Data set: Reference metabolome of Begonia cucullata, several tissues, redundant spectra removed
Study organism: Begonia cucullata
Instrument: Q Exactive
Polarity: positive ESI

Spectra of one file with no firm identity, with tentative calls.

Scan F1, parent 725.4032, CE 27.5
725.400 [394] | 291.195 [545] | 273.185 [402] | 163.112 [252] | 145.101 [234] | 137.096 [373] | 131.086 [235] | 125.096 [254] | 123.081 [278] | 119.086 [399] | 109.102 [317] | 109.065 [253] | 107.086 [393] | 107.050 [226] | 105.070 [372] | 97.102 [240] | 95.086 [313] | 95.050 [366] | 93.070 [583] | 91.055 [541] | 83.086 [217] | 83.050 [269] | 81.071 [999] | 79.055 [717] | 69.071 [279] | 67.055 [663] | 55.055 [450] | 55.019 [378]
Low-mass fragments fit 163.112 C11H15O+, 145.101 C11H13+, 137.096 C9H13O+, 131.086 C10H11+, 125.096 C8H13O+, 123.081 C8H11O+, 119.086 C9H11+, 109.102 C8H13+, 109.065 C7H9O+, 107.086 C8H11+, 107.050 C7H7O+, 105.070 C8H9+, 97.102 C7H13+, 95.086 C7H11+, 95.050 C6H7O+, 93.070 C7H9+, 91.055 C7H7+, 83.086 C6H11+, 81.071 C6H9+. Commonly read as 91.055 (benzyl or tropylium), though other structures fit.

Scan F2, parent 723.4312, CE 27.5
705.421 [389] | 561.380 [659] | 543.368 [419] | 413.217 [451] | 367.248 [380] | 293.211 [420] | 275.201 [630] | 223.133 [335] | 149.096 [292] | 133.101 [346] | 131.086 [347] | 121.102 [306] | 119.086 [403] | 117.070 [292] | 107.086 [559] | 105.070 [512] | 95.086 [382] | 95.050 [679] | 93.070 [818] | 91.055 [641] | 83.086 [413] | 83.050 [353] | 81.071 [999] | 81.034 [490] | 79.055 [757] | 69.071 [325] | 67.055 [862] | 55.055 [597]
Precursor loses H2O to 705.421, C6H10O5 to 561.380, C6H12O6 to 543.368. Low-mass fragments fit 149.096 C10H13O+, 133.101 C10H13+, 131.086 C10H11+, 121.102 C9H13+, 119.086 C9H11+, 117.070 C9H9+, 107.086 C8H11+, 105.070 C8H9+, 95.086 C7H11+, 95.050 C6H7O+, 93.070 C7H9+, 91.055 C7H7+, 83.050 C5H7O+. Commonly read as 91.055 (benzyl or tropylium), though other structures fit.

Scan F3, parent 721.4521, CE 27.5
527.374 [201] C33H51O5+ | 503.374 [409] C31H51O5+ | 501.359 [216] C31H49O5+ | 171.117 [158] C13H15+ | 159.117 [217] C12H15+ | 157.102 [179] C12H13+ | 147.117 [223] C11H15+ | 145.101 [262] C11H13+ | 135.117 [163] C10H15+ | 133.101 [335] C10H13+ | 131.086 [310] C10H11+ | 121.102 [242] C9H13+ | 119.086 [334] C9H11+ | 117.070 [192] C9H9+ | 107.086 [380] C8H11+ | 105.070 [527] C8H9+ | 95.086 [440] C7H11+ | 93.071 [638] C7H9+ | 91.055 [665] C7H7+ | 83.086 [171] C6H11+ | 83.050 [157] C5H7O+ | 81.071 [999] C6H9+ | 81.034 [378] C5H5O+ | 79.055 [542] C6H7+ | 71.050 [234] C4H7O+ | 69.071 [241] C5H9+ | 67.055 [788] C5H7+ | 55.055 [289] C4H7+
Tentative composition C40H65O11+.

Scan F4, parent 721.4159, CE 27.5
721.415 [224] C39H61O12+ (precursor) | 703.404 [213] | 559.363 [355] C33H51O7+ | 413.217 [176] C21H33O8+ | 365.232 [249] C21H33O5+ | 291.196 [625] C18H27O3+ | 273.185 [265] C18H25O2+ | 145.101 [176] C11H13+ | 131.086 [215] C10H11+ | 123.081 [189] C8H11O+ | 119.086 [274] C9H11+ | 111.045 [216] C6H7O2+ | 107.086 [294] C8H11+ | 105.070 [305] C8H9+ | 97.102 [184] C7H13+ | 95.086 [271] C7H11+ | 95.050 [244] C6H7O+ | 93.071 [519] C7H9+ | 91.055 [430] C7H7+ | 83.086 [196] C6H11+ | 83.050 [216] C5H7O+ | 81.071 [999] C6H9+ | 81.034 [470] C5H5O+ | 79.055 [595] C6H7+ | 69.071 [227] C5H9+ | 69.034 [171] C4H5O+ | 67.055 [696] C5H7+ | 55.055 [328] C4H7+
Tentative composition C39H61O12+.

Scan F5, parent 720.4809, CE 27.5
688.455 [120] C36H67NO9P+ loss of CH4O | 184.073 [999] C5H15NO4P+ | 125.000 [208] C2H6O4P+ | 86.097 [303] C5H12N+ | 60.082 [66] C3H10N+
Tentative composition C37H71NO10P+. Likely class: Glycerophospholipids.

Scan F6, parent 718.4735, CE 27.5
619.385 [239] C35H55O9+ loss of C2H13NO3 | 475.342 [599] | 359.170 [250] | 335.258 [695] C21H35O3+ | 215.128 [152] C11H19O4+ | 159.102 [91] C8H15O3+ | 135.117 [66] C10H15+ | 133.102 [62] C10H13+ | 127.039 [75] C6H7O3+ | 121.101 [110] C9H13+ | 119.086 [83] C9H11+ | 109.101 [104] C8H13+ | 107.086 [119] C8H11+ | 105.070 [103] C8H9+ | 97.029 [68] C5H5O2+ | 95.086 [999] C7H11+ | 93.070 [302] C7H9+ | 91.055 [120] C7H7+ | 85.029 [58] C4H5O2+ | 83.050 [68] C5H7O+ | 81.071 [307] C6H9+ | 81.034 [101] C5H5O+ | 79.055 [230] C6H7+ | 69.071 [140] C5H9+ | 69.034 [110] C4H5O+ | 67.055 [508] C5H7+ | 57.034 [73] C3H5O+ | 55.055 [121] C4H7+
Tentative composition C37H68NO12+.

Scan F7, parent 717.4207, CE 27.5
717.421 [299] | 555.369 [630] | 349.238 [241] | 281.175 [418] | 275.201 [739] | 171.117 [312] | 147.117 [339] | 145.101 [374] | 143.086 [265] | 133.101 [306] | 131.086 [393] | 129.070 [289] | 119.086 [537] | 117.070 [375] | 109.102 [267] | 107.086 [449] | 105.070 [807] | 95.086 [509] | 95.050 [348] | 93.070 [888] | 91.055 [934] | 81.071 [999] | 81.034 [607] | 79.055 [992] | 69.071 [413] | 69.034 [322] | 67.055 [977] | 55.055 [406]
Precursor loses C6H10O5 to 555.369. Low-mass fragments fit 171.117 C13H15+, 147.117 C11H15+, 145.101 C11H13+, 143.086 C11H11+, 133.101 C10H13+, 131.086 C10H11+, 129.070 C10H9+, 119.086 C9H11+, 117.070 C9H9+, 109.102 C8H13+, 107.086 C8H11+, 105.070 C8H9+, 95.086 C7H11+, 95.050 C6H7O+, 93.070 C7H9+, 91.055 C7H7+, 81.071 C6H9+, 81.034 C5H5O+, 79.055 C6H7+. Commonly read as 91.055 (benzyl or tropylium), though other structures fit.

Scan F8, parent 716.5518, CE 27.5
699.524 [48] | 329.305 [47] C20H41O3+ | 285.279 [82] C18H37O2+ | 221.138 [61] C10H21O5+ | 177.112 [239] C8H17O4+ | 133.086 [574] C6H13O3+ | 130.086 [41] | 117.091 [93] C6H13O2+ | 97.102 [51] C7H13+ | 89.060 [999] C4H9O2+ | 87.045 [99] C4H7O2+ | 85.102 [191] C6H13+ | 83.086 [55] C6H11+ | 73.066 [102] C4H9O+ | 71.086 [296] C5H11+ | 69.071 [46] C5H9+ | 57.071 [341] C4H9+
[M+NH4]+ of C36H74O12; a weak lead is CCCCCCCCCCCCCCOCCOCCOCCOCCOCCOCCOCCOCCOCCOCCOCCO or something close to it.
Candidates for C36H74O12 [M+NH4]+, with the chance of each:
CCCCCCCCCCCCCCOCCOCCOCCOCCOCCOCCOCCOCCOCCOCCOCCO: 0.55
not listed: 0.45

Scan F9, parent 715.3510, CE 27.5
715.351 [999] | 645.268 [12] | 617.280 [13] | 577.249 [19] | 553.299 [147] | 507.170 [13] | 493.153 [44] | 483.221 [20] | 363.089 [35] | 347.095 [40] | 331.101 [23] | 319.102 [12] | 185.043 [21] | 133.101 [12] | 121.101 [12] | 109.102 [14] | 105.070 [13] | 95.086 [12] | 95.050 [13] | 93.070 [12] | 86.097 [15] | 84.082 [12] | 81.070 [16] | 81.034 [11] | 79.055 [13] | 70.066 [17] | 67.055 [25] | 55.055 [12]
Precursor loses C6H10O5 to 553.299. Low-mass fragments fit 133.101 C10H13+, 121.101 C9H13+, 109.102 C8H13+, 105.070 C8H9+, 95.086 C7H11+, 95.050 C6H7O+, 93.070 C7H9+, 86.097 C5H12N+, 81.070 C6H9+, 79.055 C6H7+, 70.066 C4H8N+.

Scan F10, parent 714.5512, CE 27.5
696.541 [69] C40H74NO8+ loss of H2O | 534.489 [219] C34H64NO3+ | 518.494 [57] C34H64NO2+ | 516.478 [321] C34H62NO2+ | 504.478 [45] C33H62NO2+ | 280.263 [77] C18H34NO+ | 272.259 [51] C16H34NO2+ | 262.253 [999] C18H32N+ | 250.253 [73] C17H32N+ | 245.227 [41] C18H29+ | 121.102 [59] C9H13+ | 119.086 [55] C9H11+ | 107.086 [43] C8H11+ | 105.070 [57] C8H9+ | 96.081 [51] C6H10N+ | 95.086 [84] C7H11+ | 95.074 [86] | 94.066 [176] C6H8N+ | 93.070 [91] C7H9+ | 91.055 [84] C7H7+ | 83.086 [44] C6H11+ | 82.066 [64] C5H8N+ | 81.071 [99] C6H9+ | 79.055 [104] C6H7+ | 69.071 [79] C5H9+ | 67.055 [117] C5H7+ | 56.050 [40] C3H6N+ | 55.055 [48] C4H7+
Tentatively the lipid HexCer 34:2;O3 (C40H75NO9, [M+H]+).

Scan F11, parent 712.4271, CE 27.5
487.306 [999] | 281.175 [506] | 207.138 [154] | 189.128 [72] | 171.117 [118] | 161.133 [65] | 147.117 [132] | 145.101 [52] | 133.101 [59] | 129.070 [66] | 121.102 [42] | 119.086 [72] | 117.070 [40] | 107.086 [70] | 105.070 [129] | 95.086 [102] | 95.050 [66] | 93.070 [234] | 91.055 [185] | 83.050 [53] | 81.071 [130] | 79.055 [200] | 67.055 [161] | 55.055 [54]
Candidate ion formulas, none certain: C37H62NO12+ 0.66. If right, neutral C37H58O12, [M+NH4]+. Assuming C37H62NO12+: assigned ions: 487.306 C29H43O6+, 281.175 C16H25O4+, 207.138 C13H19O2+, 189.128 C13H17O+, 171.117 C13H15+, 161.133 C12H17+, 147.117 C11H15+, 145.101 C11H13+, 133.101 C10H13+, 129.070 C10H9+, 121.102 C9H13+, 119.086 C9H11+, 117.070 C9H9+, 107.086 C8H11+, 105.070 C8H9+, 95.086 C7H11+, 95.050 C6H7O+, 93.070 C7H9+, 91.055 C7H7+, 83.050 C5H7O+, 81.071 C6H9+, 79.055 C6H7+, 67.055 C5H7+, 55.055 C4H7+.

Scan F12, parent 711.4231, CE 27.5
693.412 [461] | 401.209 [589] C20H34O6P+ | 367.248 [597] C21H35O5+ | 293.211 [503] C18H29O3+ | 291.195 [632] C18H27O3+ | 275.201 [695] C18H27O2+ | 273.185 [350] C18H25O2+ | 223.133 [554] C13H19O3+ | 163.112 [388] C11H15O+ | 149.096 [379] C10H13O+ | 145.101 [342] C11H13+ | 131.086 [258] C10H11+ | 123.081 [290] C8H11O+ | 121.101 [314] C9H13+ | 119.086 [470] C9H11+ | 111.044 [227] C6H7O2+ | 107.086 [461] C8H11+ | 105.070 [470] C8H9+ | 95.086 [342] C7H11+ | 95.050 [999] C6H7O+ | 93.070 [574] C7H9+ | 91.055 [480] C7H7+ | 83.086 [347] C6H11+ | 81.071 [722] C6H9+ | 79.055 [634] C6H7+ | 69.071 [344] C5H9+ | 67.055 [584] C5H7+ | 55.055 [569] C4H7+
Tentative composition C38H64O10P+.

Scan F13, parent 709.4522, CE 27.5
399.238 [306] C21H35O7+ | 367.249 [346] C21H35O5+ | 293.211 [426] C18H29O3+ | 275.201 [776] C18H27O2+ | 223.133 [640] C13H19O3+ | 163.112 [394] C11H15O+ | 149.096 [417] C10H13O+ | 145.101 [312] C11H13+ | 133.101 [279] C10H13+ | 125.096 [291] C8H13O+ | 121.101 [303] C9H13+ | 119.086 [475] C9H11+ | 109.102 [448] C8H13+ | 107.086 [547] C8H11+ | 105.070 [502] C8H9+ | 97.102 [295] C7H13+ | 95.086 [400] C7H11+ | 95.050 [999] C6H7O+ | 93.070 [758] C7H9+ | 91.055 [678] C7H7+ | 83.086 [489] C6H11+ | 83.050 [322] C5H7O+ | 81.071 [873] C6H9+ | 79.055 [785] C6H7+ | 69.071 [404] C5H9+ | 67.055 [953] C5H7+ | 55.055 [687] C4H7+ | 55.019 [310] C3H3O+
Tentative composition C39H65O11+.

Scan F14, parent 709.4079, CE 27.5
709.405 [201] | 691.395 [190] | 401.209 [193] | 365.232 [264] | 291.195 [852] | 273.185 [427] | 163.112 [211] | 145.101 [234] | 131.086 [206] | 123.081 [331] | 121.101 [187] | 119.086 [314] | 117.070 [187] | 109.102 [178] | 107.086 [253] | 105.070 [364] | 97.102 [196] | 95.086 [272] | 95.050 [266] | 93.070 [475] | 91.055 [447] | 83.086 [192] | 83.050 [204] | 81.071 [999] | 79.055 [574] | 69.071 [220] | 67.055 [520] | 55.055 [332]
Low-mass fragments fit 163.112 C11H15O+, 145.101 C11H13+, 131.086 C10H11+, 123.081 C8H11O+, 121.101 C9H13+, 119.086 C9H11+, 117.070 C9H9+, 109.102 C8H13+, 107.086 C8H11+, 105.070 C8H9+, 97.102 C7H13+, 95.086 C7H11+, 95.050 C6H7O+, 93.070 C7H9+, 91.055 C7H7+, 83.086 C6H11+, 83.050 C5H7O+, 81.071 C6H9+. Commonly read as 91.055 (benzyl or tropylium), though other structures fit.

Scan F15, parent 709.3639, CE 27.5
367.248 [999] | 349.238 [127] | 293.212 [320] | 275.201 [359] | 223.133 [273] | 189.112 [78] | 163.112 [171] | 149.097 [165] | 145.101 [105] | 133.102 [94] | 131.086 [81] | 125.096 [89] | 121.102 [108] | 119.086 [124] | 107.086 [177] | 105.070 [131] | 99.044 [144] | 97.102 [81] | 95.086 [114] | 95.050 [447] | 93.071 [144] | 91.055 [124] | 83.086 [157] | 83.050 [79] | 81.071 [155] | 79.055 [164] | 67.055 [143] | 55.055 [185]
Candidate ion formulas, none certain: C33H57O16+ 0.79. If right, neutral C33H56O16, [M+H]+. Assuming C33H57O16+: main product ions: 367.248 C21H35O5+, 349.238 C21H33O4+, 293.212 C18H29O3+, 275.201 C18H27O2+, 223.133 C13H19O3+, 189.112 C9H17O4+, 163.112 C11H15O+, 149.097 C10H13O+, 145.101 C11H13+, 133.102 C10H13+, 131.086 C10H11+, 125.096 C8H13O+, 121.102 C9H13+, 119.086 C9H11+, 107.086 C8H11+, 105.070 C8H9+, 99.044 C5H7O2+, 97.102 C7H13+, 95.086 C7H11+, 95.050 C6H7O+, 93.071 C7H9+, 91.055 C7H7+, 83.086 C6H11+, 83.050 C5H7O+, 81.071 C6H9+, 79.055 C6H7+, 67.055 C5H7+, 55.055 C4H7+.

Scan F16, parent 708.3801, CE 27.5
511.290 [720] C27H43O9+ | 301.165 [706] C15H25O6+ | 285.170 [699] C15H25O5+ | 267.159 [285] C15H23O4+ | 211.133 [999] C12H19O3+ | 193.122 [788] C12H17O2+ | 175.112 [230] C12H15O+ | 157.101 [229] C12H13+ | 147.117 [221] C11H15+ | 131.086 [203] C10H11+ | 129.055 [340] C6H9O3+ | 125.096 [216] C8H13O+ | 119.086 [367] C9H11+ | 107.086 [220] C8H11+ | 105.070 [357] C8H9+ | 97.102 [208] C7H13+ | 95.050 [435] C6H7O+ | 93.070 [358] C7H9+ | 91.055 [514] C7H7+ | 85.029 [350] C4H5O2+ | 83.086 [370] C6H11+ | 83.050 [322] C5H7O+ | 81.071 [589] C6H9+ | 81.034 [902] C5H5O+ | 79.055 [563] C6H7+ | 67.055 [492] C5H7+ | 57.034 [291] C3H5O+ | 55.055 [381] C4H7+
C33H58NO15+; most likely C33H54O15 as [M+NH4]+. No structure assigned.

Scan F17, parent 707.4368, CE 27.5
365.232 [223] C21H33O5+ | 291.195 [622] C18H27O3+ | 273.185 [353] C18H25O2+ | 189.112 [285] C9H17O4+ | 163.112 [235] C11H15O+ | 137.096 [305] C9H13O+ | 125.096 [322] C8H13O+ | 123.081 [271] C8H11O+ | 121.101 [224] C9H13+ | 119.086 [341] C9H11+ | 109.102 [314] C8H13+ | 109.065 [226] C7H9O+ | 107.086 [366] C8H11+ | 107.050 [217] C7H7O+ | 105.070 [359] C8H9+ | 97.102 [310] C7H13+ | 95.086 [306] C7H11+ | 95.050 [323] C6H7O+ | 93.071 [585] C7H9+ | 91.055 [472] C7H7+ | 83.086 [265] C6H11+ | 83.050 [274] C5H7O+ | 81.071 [999] C6H9+ | 79.055 [639] C6H7+ | 69.071 [290] C5H9+ | 67.055 [652] C5H7+ | 55.055 [515] C4H7+ | 55.019 [373] C3H3O+
Tentative composition C39H63O11+.

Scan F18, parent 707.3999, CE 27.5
707.401 [253] C38H59O12+ (precursor) | 689.391 [231] C38H57O11+ loss of H2O | 545.346 [561] | 291.195 [734] C18H27O3+ | 273.185 [521] C18H25O2+ | 255.158 [404] | 163.112 [284] C11H15O+ | 145.101 [255] C11H13+ | 135.117 [459] C10H15+ | 125.096 [277] C8H13O+ | 123.081 [255] C8H11O+ | 119.086 [368] C9H11+ | 117.070 [261] C9H9+ | 107.086 [587] C8H11+ | 105.070 [433] C8H9+ | 97.102 [332] C7H13+ | 95.086 [357] C7H11+ | 95.050 [338] C6H7O+ | 93.070 [741] C7H9+ | 91.055 [586] C7H7+ | 83.050 [328] C5H7O+ | 81.071 [999] C6H9+ | 81.034 [573] C5H5O+ | 79.055 [811] C6H7+ | 69.071 [303] C5H9+ | 69.034 [341] C4H5O+ | 67.055 [823] C5H7+ | 55.055 [428] C4H7+
Tentative composition C38H59O12+.

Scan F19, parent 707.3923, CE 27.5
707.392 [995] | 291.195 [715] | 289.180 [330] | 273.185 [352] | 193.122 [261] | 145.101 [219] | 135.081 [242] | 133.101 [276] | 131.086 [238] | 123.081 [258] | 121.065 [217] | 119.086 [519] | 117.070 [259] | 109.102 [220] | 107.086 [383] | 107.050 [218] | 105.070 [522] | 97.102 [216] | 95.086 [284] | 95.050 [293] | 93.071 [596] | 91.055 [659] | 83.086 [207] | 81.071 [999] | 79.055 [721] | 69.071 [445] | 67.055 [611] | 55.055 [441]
Low-mass fragments fit 145.101 C11H13+, 135.081 C9H11O+, 133.101 C10H13+, 131.086 C10H11+, 123.081 C8H11O+, 121.065 C8H9O+, 119.086 C9H11+, 117.070 C9H9+, 109.102 C8H13+, 107.086 C8H11+, 107.050 C7H7O+, 105.070 C8H9+, 97.102 C7H13+, 95.086 C7H11+, 95.050 C6H7O+, 93.071 C7H9+, 91.055 C7H7+, 83.086 C6H11+, 81.071 C6H9+. Commonly read as 91.055 (benzyl or tropylium), though other structures fit.
